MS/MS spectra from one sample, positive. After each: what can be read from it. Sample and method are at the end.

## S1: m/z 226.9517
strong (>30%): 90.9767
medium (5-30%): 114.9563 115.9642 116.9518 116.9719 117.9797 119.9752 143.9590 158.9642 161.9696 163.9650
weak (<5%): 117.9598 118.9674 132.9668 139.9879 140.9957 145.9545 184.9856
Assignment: Likely inorganic or metal-containing ion. Estimated probability 0.80. Retention 398 s.

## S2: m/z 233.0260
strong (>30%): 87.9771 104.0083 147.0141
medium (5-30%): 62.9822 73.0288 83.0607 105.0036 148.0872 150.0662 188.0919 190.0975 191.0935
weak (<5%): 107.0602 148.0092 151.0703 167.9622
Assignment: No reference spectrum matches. No confident formula. Small ions: 73.0288 C3H5O2+. Retention 399 s.

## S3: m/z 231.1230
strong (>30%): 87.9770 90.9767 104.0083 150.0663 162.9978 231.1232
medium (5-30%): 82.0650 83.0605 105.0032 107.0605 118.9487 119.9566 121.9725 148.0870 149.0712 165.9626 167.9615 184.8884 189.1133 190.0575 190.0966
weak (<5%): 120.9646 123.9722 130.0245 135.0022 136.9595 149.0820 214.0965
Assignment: Tentative composition C12H15N4O+. This scan alone may not settle the call. Retention 399 s.

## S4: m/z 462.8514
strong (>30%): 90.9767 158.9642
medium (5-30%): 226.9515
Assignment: Reads as salt cluster ion (C4H8O10Cl2Na6K+). Estimated probability 0.87. Retention 401 s.

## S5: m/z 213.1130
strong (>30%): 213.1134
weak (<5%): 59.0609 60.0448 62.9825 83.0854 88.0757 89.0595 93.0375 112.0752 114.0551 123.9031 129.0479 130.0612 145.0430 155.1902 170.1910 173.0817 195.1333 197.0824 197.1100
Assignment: Tentative composition C12H13N4+. Another ion of the same compound would help confirm this. Retention 401 s.

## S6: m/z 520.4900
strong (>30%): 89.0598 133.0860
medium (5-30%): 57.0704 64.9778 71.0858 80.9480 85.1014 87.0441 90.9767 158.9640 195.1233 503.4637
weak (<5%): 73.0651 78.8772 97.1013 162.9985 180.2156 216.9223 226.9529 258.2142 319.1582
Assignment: Likely formula C30H62O5 ([M+NH4]+, ion C30H66NO5+). This scan alone may not settle the call. Estimated probability 0.79. Retention 401 s.
Chance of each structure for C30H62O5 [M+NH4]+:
2-[2-[2-(2-docosoxyethoxy)ethoxy]ethoxy]ethanol, CCCCCCCCCCCCCCCCCCCCCCOCCOCCOCCOCCO (0.41)
not listed (0.59)

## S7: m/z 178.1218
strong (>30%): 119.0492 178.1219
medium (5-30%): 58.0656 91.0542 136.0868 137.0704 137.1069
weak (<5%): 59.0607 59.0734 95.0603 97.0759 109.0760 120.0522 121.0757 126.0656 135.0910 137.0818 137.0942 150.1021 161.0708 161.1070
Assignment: Likely formula C11H16NO ([M]+, ion C11H16NO+). This scan alone may not settle the call. Estimated probability 0.73. Retention 402 s.
Chance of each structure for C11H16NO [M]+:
trimethyl(phenacyl)azanium, C[N+](C)(C)CC(=O)c1ccccc1 (0.26)
(3-formylphenyl)methyl-trimethylazanium, C[N+](C)(C)Cc1cccc(C=O)c1 (0.03)
(2-formylphenyl)methyl-trimethylazanium, C[N+](C)(C)Cc1ccccc1C=O (0.03)
not listed (0.68)

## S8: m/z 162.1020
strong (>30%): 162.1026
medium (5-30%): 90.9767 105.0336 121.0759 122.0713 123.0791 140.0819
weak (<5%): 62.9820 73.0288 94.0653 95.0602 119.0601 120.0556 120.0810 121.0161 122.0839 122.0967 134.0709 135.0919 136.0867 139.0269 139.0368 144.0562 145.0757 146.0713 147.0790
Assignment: Composition C9H12N3+; not identified further. Retention 404 s.

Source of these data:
Species: Homo sapiens
MS platform: Q Exactive
Sample: material: arm skin swab; extract: ethanol-water (9:1); time: day 3; method: C18 reverse phase, positive ESI, Q Exactive
